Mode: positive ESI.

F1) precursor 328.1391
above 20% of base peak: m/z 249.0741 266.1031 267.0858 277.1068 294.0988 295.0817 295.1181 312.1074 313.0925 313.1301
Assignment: Best ion formula, uncertain: C15H22NO7+. tR 128 s.

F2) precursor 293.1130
above 20% of base peak: m/z 247.1445 275.1026 [C14H15N2O4+ (loss of H2O)] 293.1141 [C14H17N2O5+ (precursor)]
5-20%: m/z 88.0763 [C4H10NO+] 206.1181 [C12H16NO2+ (loss of C2HNO3)] 231.1133 [C13H15N2O2+ (loss of CH2O3)] 247.1065 249.1230 275.1378 276.0875 [C14H14NO5+ (loss of NH3)]
Assignment: Ion formula C14H17N2O5+; adduct and structure open. Estimated probability 0.97. tR 101 s.

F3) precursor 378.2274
above 20% of base peak: m/z 107.0861 [C8H11+] 255.1384 297.1492 [C19H21O3+ (loss of C2H11NO2)] 297.1852 [C20H25O2+ (loss of CH7NO3)] 315.1595 [C19H23O4+ (loss of C2H9NO)] 325.1803 [C21H25O3+ (loss of 2 H2O + NH3)] 343.1541 343.1917 [C21H27O4+ (loss of H2O + NH3)] 361.1646 361.2021 [C21H29O5+ (loss of NH3)]
Assignment: Likely formula C21H28O5 ([M+NH4]+, ion C21H32NO5+). Estimated probability 0.97. tR 494 s.

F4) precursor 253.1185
above 20% of base peak: m/z 253.1194 [C12H17N2O4+ (precursor)]
5-20%: m/z 120.0812 [C8H10N+ (loss of C4H7NO4)] 124.0760 [C7H10NO+ (loss of C5H7NO3)] 193.0984 [C10H13N2O2+ (loss of C2H4O2)] 235.0729 235.1120 236.0919 [C12H14NO4+ (loss of NH3)]
below 5%: m/z 84.0814 [C5H10N+ (loss of C7H7NO4)] 147.0808 [C10H11O+ (loss of C2H6N2O3)] 235.1447
Assignment: Likely formula C12H16N2O4 ([M+H]+, ion C12H17N2O4+). Estimated probability 0.78. tR 70 s.

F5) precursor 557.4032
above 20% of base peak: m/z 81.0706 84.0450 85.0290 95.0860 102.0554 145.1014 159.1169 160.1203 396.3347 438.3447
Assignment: Likely formula C34H53NO5 ([M+H]+, ion C34H54NO5+). What was isolated is the M+1 isotope of that ion. Estimated probability 0.77. tR 676 s.

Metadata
Instrument: Q Exactive
Preparation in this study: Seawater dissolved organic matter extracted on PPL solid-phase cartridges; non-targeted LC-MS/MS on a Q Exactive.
Run type: pooled QC
Data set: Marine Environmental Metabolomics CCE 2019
